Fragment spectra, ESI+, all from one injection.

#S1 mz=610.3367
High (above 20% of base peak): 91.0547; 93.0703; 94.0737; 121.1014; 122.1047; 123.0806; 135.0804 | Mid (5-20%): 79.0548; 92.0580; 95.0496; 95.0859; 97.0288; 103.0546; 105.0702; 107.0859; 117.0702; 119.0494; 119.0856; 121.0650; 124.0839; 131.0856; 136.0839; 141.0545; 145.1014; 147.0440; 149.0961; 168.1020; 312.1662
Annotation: Small ions: 149.0961 C10H13O+, 145.1014 C11H13+, 141.0545 C7H9O3+, 135.0804 C9H11O+, 131.0856 C10H11+, 123.0806 C8H11O+, 121.1014 C9H13+, 121.0650 C8H9O+, 119.0856 C9H11+, 117.0702 C9H9+, 107.0859 C8H11+, 105.0702 C8H9+, 103.0546 C8H7+, 97.0288 C5H5O2+, 95.0859 C7H11+, 95.0496 C6H7O+, 93.0703 C7H9+, 91.0547 C7H7+, 79.0548 C6H7+. Often a marker: 91.0547 (benzyl or tropylium); isomers are possible. Formula candidates: C35H48NO8+ (76% of fragment height). Retention 10.1 min.

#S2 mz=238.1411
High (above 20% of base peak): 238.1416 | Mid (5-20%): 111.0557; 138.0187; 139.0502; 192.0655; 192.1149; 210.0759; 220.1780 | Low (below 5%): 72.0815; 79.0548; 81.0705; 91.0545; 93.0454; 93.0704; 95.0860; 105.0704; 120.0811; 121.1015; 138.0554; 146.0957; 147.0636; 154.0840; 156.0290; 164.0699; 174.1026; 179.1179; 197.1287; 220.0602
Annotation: Small ions: 95.0860 C7H11+, 81.0705 C6H9+. Retention 10.0 min.

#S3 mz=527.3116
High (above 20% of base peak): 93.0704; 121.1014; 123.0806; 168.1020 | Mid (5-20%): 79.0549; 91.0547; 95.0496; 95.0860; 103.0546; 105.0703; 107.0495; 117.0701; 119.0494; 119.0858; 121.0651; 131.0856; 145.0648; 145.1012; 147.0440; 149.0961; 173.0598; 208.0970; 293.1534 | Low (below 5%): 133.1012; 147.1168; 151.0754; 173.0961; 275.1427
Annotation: Formula candidates: C30H43N2O6+ (100% of fragment height). Under C30H43N2O6+: fragment formulas: 293.1534 C20H21O2+, 275.1427 C20H19O+, 208.0970 C11H14NO3+, 173.0961 C12H13O+, 173.0598 C11H9O2+, 168.1020 C9H14NO2+, 151.0754 C9H11O2+, 149.0961 C10H13O+, 147.1168 C11H15+, 147.0440 C9H7O2+, 145.1012 C11H13+, 145.0648 C10H9O+, 133.1012 C10H13+, 131.0856 C10H11+, 123.0806 C8H11O+, 121.1014 C9H13+, 121.0651 C8H9O+, 119.0858 C9H11+, 119.0494 C8H7O+, 117.0701 C9H9+, 107.0495 C7H7O+, 105.0703 C8H9+, 103.0546 C8H7+, 95.0860 C7H11+, 95.0496 C6H7O+, 93.0704 C7H9+, 91.0547 C7H7+, 79.0549 C6H7+. Retention 9.8 min.

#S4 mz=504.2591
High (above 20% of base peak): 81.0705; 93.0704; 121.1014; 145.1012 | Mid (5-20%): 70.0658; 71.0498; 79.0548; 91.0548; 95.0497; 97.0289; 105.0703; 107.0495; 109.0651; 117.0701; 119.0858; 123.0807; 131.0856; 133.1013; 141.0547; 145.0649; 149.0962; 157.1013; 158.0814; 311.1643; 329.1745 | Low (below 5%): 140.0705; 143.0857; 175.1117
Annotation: Tentative composition C27H38NO8+. Retention 9.8 min.
Peaks:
329.1745 C20H25O4+
311.1643 C20H23O3+
175.1117 C12H15O+
158.0814 C7H12NO3+
157.1013 C12H13+
149.0962 C10H13O+
145.1012 C11H13+
145.0649 C10H9O+
143.0857 C11H11+
141.0547 C7H9O3+
140.0705 C7H10NO2+
133.1013 C10H13+
131.0856 C10H11+
123.0807 C8H11O+
121.1014 C9H13+
119.0858 C9H11+
117.0701 C9H9+
109.0651 C7H9O+
107.0495 C7H7O+
105.0703 C8H9+
97.0289 C5H5O2+
95.0497 C6H7O+
93.0704 C7H9+
91.0548 C7H7+
81.0705 C6H9+
79.0548 C6H7+
71.0498 C4H7O+
70.0658 C4H8N+

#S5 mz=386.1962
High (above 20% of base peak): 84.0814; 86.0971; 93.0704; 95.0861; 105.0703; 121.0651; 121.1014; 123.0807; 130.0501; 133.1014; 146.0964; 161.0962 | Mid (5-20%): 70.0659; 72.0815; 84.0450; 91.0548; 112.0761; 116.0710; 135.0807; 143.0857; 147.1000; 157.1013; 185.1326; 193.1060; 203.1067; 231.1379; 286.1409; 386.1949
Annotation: Tentative composition C22H28NO5+. Retention 9.7 min.
Peaks:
386.1949 precursor
231.1379 C15H19O2+
203.1067 C13H15O2+
185.1326 C14H17+
161.0962 C11H13O+
157.1013 C12H13+
146.0964 C10H12N+
143.0857 C11H11+
135.0807 C9H11O+
133.1014 C10H13+
130.0501 C5H8NO3+
123.0807 C8H11O+
121.1014 C9H13+
121.0651 C8H9O+
116.0710 C5H10NO2+
112.0761 C6H10NO+
105.0703 C8H9+
95.0861 C7H11+
93.0704 C7H9+
91.0548 C7H7+
86.0971 C5H12N+
84.0814 C5H10N+
84.0450 C4H6NO+
72.0815 C4H10N+
70.0659 C4H8N+

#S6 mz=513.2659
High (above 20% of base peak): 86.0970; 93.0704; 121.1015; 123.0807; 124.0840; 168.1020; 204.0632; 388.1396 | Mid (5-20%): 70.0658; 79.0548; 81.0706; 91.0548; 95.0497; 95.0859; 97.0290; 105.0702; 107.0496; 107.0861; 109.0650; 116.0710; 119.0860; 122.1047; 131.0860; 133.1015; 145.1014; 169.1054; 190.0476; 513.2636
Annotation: Small ions: 145.1014 C11H13+, 133.1015 C10H13+, 131.0860 C10H11+, 123.0807 C8H11O+, 121.1015 C9H13+, 119.0860 C9H11+, 116.0710 C5H10NO2+, 109.0650 C7H9O+, 107.0861 C8H11+, 107.0496 C7H7O+, 105.0702 C8H9+, 97.0290 C5H5O2+, 95.0859 C7H11+, 95.0497 C6H7O+, 93.0704 C7H9+, 91.0548 C7H7+, 86.0970 C5H12N+, 79.0548 C6H7+. Often a marker: 86.0970 (leucine or isoleucine immonium); isomers are possible. Retention 10.1 min.

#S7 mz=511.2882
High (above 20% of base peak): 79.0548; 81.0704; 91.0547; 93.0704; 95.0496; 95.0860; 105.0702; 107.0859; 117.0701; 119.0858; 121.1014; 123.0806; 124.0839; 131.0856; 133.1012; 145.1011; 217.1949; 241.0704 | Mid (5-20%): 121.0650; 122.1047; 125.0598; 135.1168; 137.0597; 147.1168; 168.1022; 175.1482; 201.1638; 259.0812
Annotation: Tentative composition C26H40N4NaO5+. This spectrum alone may not be enough to confirm it. Retention 9.7 min.
Peaks:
259.0812 C10H12N4NaO3+
241.0704 C10H10N4NaO2+
217.1949 C16H25+
201.1638 C15H21+
175.1482 C13H19+
168.1022 C9H14NO2+
147.1168 C11H15+
145.1011 C11H13+
137.0597 C8H9O2+
135.1168 C10H15+
133.1012 C10H13+
131.0856 C10H11+
125.0598 C7H9O2+
123.0806 C8H11O+
121.1014 C9H13+
121.0650 C8H9O+
119.0858 C9H11+
117.0701 C9H9+
107.0859 C8H11+
105.0702 C8H9+
95.0860 C7H11+
95.0496 C6H7O+
93.0704 C7H9+
91.0547 C7H7+
81.0704 C6H9+
79.0548 C6H7+

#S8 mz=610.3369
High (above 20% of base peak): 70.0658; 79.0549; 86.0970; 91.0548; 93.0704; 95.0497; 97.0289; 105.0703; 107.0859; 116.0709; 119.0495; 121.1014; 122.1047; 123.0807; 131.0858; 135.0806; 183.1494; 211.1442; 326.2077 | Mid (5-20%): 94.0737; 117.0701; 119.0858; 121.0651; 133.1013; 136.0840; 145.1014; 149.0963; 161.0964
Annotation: Tentative composition C35H48NO8+. Retention 9.8 min.
Peaks:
161.0964 C11H13O+
149.0963 C10H13O+
145.1014 C11H13+
135.0806 C9H11O+
133.1013 C10H13+
131.0858 C10H11+
123.0807 C8H11O+
121.1014 C9H13+
121.0651 C8H9O+
119.0858 C9H11+
119.0495 C8H7O+
117.0701 C9H9+
116.0709 C5H10NO2+
107.0859 C8H11+
105.0703 C8H9+
97.0289 C5H5O2+
95.0497 C6H7O+
93.0704 C7H9+
91.0548 C7H7+
86.0970 C5H12N+
79.0549 C6H7+
70.0658 C4H8N+

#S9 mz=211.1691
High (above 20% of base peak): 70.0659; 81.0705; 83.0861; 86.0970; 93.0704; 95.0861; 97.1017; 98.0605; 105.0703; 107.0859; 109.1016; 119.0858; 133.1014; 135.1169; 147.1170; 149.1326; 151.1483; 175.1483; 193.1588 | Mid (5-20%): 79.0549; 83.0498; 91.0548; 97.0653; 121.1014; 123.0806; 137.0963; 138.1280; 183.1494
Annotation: Losses from the precursor: H2O to 193.1588, 2 H2O to 175.1483, C2H4O2 to 151.1483. Small ions: 151.1483 C11H19+, 149.1326 C11H17+, 138.1280 C9H16N+, 137.0963 C9H13O+, 135.1169 C10H15+, 123.0806 C8H11O+, 121.1014 C9H13+, 109.1016 C8H13+, 107.0859 C8H11+, 97.1017 C7H13+, 97.0653 C6H9O+, 95.0861 C7H11+, 93.0704 C7H9+, 83.0861 C6H11+, 79.0549 C6H7+. Retention 9.9 min.

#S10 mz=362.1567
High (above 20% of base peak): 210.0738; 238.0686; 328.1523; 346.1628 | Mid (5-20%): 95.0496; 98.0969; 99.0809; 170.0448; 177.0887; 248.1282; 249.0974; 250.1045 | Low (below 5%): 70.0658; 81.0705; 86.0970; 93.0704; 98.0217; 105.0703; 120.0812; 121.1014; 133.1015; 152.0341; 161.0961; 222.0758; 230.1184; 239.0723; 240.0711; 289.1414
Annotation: Small ions: 170.0448 C7H8NO4+, 99.0809 C6H11O+, 98.0969 C6H12N+, 95.0496 C6H7O+. Retention 9.7 min.

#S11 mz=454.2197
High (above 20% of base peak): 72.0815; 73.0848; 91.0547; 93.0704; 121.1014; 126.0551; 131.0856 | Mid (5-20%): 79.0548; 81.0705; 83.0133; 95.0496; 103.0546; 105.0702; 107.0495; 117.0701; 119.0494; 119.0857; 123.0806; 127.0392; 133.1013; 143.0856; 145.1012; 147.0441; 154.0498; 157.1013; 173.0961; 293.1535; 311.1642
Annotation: Small ions: 173.0961 C12H13O+, 157.1013 C12H13+, 154.0498 C7H8NO3+, 145.1012 C11H13+, 143.0856 C11H11+, 133.1013 C10H13+, 131.0856 C10H11+, 127.0392 C6H7O3+, 126.0551 C6H8NO2+, 123.0806 C8H11O+, 121.1014 C9H13+, 119.0857 C9H11+, 117.0701 C9H9+, 107.0495 C7H7O+, 105.0702 C8H9+, 103.0546 C8H7+, 95.0496 C6H7O+, 93.0704 C7H9+, 91.0547 C7H7+, 83.0133 C4H3O2+, 81.0705 C6H9+, 79.0548 C6H7+. Often a marker: 91.0547 (benzyl or tropylium); isomers are possible. Retention 10.0 min.

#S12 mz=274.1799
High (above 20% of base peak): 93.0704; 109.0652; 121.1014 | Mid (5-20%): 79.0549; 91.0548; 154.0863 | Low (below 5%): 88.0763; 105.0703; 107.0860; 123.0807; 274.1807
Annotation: Likely formula C17H23NO2 ([M+H]+, ion C17H24NO2+). Retention 10.0 min.
Peaks:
274.1807 precursor
154.0863 C8H12NO2+
121.1014 C9H13+
109.0652 C7H9O+
93.0704 C7H9+
91.0548 C7H7+
79.0549 C6H7+

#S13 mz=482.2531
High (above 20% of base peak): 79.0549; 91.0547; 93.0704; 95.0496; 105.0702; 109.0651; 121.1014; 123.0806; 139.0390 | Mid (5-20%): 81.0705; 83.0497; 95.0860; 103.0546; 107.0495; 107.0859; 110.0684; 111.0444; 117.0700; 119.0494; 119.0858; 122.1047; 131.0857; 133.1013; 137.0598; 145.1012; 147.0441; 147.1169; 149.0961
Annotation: Formula candidates: C28H36NO6+ (91% of fragment height). If right, neutral C28H35NO6, [M+H]+. Under C28H36NO6+: assigned ions: 149.0961 C10H13O+, 147.1169 C11H15+, 147.0441 C9H7O2+, 145.1012 C11H13+, 139.0390 C7H7O3+, 137.0598 C8H9O2+, 133.1013 C10H13+, 131.0857 C10H11+, 123.0806 C8H11O+, 121.1014 C9H13+, 119.0858 C9H11+, 119.0494 C8H7O+, 117.0700 C9H9+, 111.0444 C6H7O2+, 109.0651 C7H9O+, 107.0859 C8H11+, 107.0495 C7H7O+, 105.0702 C8H9+, 103.0546 C8H7+, 95.0860 C7H11+, 95.0496 C6H7O+, 93.0704 C7H9+, 91.0547 C7H7+, 83.0497 C5H7O+, 81.0705 C6H9+, 79.0549 C6H7+. Retention 10.0 min.

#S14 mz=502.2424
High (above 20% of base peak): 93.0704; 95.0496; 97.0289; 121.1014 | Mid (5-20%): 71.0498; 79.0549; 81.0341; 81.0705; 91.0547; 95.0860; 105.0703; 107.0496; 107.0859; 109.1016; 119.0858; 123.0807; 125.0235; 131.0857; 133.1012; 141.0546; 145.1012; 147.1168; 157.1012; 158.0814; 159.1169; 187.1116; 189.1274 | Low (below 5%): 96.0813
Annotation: Small ions: 159.1169 C12H15+, 158.0814 C7H12NO3+, 157.1012 C12H13+, 147.1168 C11H15+, 145.1012 C11H13+, 141.0546 C7H9O3+, 133.1012 C10H13+, 131.0857 C10H11+, 125.0235 C6H5O3+, 123.0807 C8H11O+, 121.1014 C9H13+, 119.0858 C9H11+, 109.1016 C8H13+, 107.0859 C8H11+, 107.0496 C7H7O+, 105.0703 C8H9+, 97.0289 C5H5O2+, 95.0860 C7H11+, 95.0496 C6H7O+, 93.0704 C7H9+, 91.0547 C7H7+, 81.0705 C6H9+. Formula candidates: C27H36NO8+ (93% of fragment height). Retention 10.1 min.

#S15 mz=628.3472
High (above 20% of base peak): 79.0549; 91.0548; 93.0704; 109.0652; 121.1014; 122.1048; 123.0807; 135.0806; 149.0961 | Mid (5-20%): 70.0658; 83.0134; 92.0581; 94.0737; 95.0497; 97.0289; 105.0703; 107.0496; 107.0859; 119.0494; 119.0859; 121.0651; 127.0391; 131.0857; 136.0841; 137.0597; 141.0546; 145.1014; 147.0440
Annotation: Small ions: 149.0961 C10H13O+, 145.1014 C11H13+, 141.0546 C7H9O3+, 135.0806 C9H11O+, 131.0857 C10H11+, 127.0391 C6H7O3+, 123.0807 C8H11O+, 121.1014 C9H13+, 121.0651 C8H9O+, 119.0859 C9H11+, 109.0652 C7H9O+, 107.0859 C8H11+, 107.0496 C7H7O+, 105.0703 C8H9+, 97.0289 C5H5O2+, 95.0497 C6H7O+, 93.0704 C7H9+, 91.0548 C7H7+, 83.0134 C4H3O2+. Often a marker: 91.0548 (benzyl or tropylium); isomers are possible. Formula candidates: C35H50NO9+ (82% of fragment height). Retention 10.0 min.

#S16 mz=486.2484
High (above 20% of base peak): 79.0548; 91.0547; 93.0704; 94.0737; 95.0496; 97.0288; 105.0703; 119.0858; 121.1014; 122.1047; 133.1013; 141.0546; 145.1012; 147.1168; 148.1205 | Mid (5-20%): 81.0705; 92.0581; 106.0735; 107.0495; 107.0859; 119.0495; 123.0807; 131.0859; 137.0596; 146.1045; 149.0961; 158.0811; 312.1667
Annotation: Tentative composition C27H36NO7+. This scan alone may not settle the call. Retention 9.9 min.
Peaks:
158.0811 C7H12NO3+
149.0961 C10H13O+
147.1168 C11H15+
145.1012 C11H13+
141.0546 C7H9O3+
137.0596 C8H9O2+
133.1013 C10H13+
131.0859 C10H11+
123.0807 C8H11O+
121.1014 C9H13+
119.0858 C9H11+
119.0495 C8H7O+
107.0859 C8H11+
107.0495 C7H7O+
105.0703 C8H9+
97.0288 C5H5O2+
95.0496 C6H7O+
93.0704 C7H9+
91.0547 C7H7+
81.0705 C6H9+
79.0548 C6H7+

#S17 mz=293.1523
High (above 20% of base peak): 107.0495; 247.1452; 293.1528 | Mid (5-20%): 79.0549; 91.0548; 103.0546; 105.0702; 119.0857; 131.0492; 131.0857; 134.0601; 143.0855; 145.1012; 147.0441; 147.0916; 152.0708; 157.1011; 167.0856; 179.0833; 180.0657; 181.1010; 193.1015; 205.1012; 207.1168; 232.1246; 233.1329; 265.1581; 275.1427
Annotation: Losses from the precursor: H2O to 275.1427, CO to 265.1581, C2H4O2 to 233.1329. Small ions: 157.1011 C12H13+, 147.0916 C9H11N2+, 145.1012 C11H13+, 143.0855 C11H11+, 131.0857 C10H11+, 119.0857 C9H11+, 107.0495 C7H7O+, 105.0702 C8H9+, 103.0546 C8H7+, 91.0548 C7H7+. Often a marker: 91.0548 (benzyl or tropylium); isomers are possible. Retention 10.1 min.

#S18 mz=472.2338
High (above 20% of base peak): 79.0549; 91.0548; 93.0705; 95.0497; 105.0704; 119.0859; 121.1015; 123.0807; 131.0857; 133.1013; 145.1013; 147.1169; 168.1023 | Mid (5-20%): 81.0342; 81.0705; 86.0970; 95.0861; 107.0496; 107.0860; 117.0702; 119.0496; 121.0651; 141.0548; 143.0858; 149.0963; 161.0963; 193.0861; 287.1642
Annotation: Tentative composition C26H34NO7+. This scan alone may not settle the call. Retention 9.9 min.
Peaks:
287.1642 C18H23O3+
193.0861 C11H13O3+
168.1023 C9H14NO2+
161.0963 C11H13O+
149.0963 C10H13O+
147.1169 C11H15+
145.1013 C11H13+
143.0858 C11H11+
141.0548 C7H9O3+
133.1013 C10H13+
131.0857 C10H11+
123.0807 C8H11O+
121.1015 C9H13+
121.0651 C8H9O+
119.0859 C9H11+
119.0496 C8H7O+
117.0702 C9H9+
107.0860 C8H11+
107.0496 C7H7O+
105.0704 C8H9+
95.0861 C7H11+
95.0497 C6H7O+
93.0705 C7H9+
91.0548 C7H7+
86.0970 C5H12N+
81.0705 C6H9+
81.0342 C5H5O+
79.0549 C6H7+

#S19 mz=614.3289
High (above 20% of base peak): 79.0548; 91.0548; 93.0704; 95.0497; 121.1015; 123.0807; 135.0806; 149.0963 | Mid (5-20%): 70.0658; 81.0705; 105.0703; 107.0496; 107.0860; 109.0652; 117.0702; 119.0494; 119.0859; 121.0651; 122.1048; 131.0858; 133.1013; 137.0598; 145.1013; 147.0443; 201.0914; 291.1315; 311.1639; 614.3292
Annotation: Small ions: 149.0963 C10H13O+, 145.1013 C11H13+, 135.0806 C9H11O+, 133.1013 C10H13+, 131.0858 C10H11+, 123.0807 C8H11O+, 121.1015 C9H13+, 121.0651 C8H9O+, 119.0859 C9H11+, 117.0702 C9H9+, 109.0652 C7H9O+, 107.0860 C8H11+, 107.0496 C7H7O+, 105.0703 C8H9+, 95.0497 C6H7O+, 93.0704 C7H9+, 91.0548 C7H7+, 79.0548 C6H7+. Often a marker: 91.0548 (benzyl or tropylium); isomers are possible. Formula candidates: C27H53NO12P+ (89% of fragment height); C32H49NNaO9+ (89% of fragment height). Retention 9.8 min.

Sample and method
Organism or sample type: Streptomyces cattleya
Mass spectrometer: Q Exactive
Study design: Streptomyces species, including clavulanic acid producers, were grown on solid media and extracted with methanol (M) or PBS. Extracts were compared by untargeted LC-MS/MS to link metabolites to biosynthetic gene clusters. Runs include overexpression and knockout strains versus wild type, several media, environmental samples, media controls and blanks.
Genotype: wild type
Medium: R5A
Extract: methanol
Dataset: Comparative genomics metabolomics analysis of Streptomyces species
